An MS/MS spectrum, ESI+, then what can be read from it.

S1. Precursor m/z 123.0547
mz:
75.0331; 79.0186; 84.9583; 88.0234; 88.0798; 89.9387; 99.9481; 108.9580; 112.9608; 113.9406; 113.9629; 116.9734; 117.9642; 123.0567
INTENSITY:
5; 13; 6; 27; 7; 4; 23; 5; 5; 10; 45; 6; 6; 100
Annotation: Tentative composition C6H7N2O+. This scan alone may not settle the call. tR 806 s.

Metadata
Organism: Mus musculus
Instrument: maXis
Material: fetal liver
Project: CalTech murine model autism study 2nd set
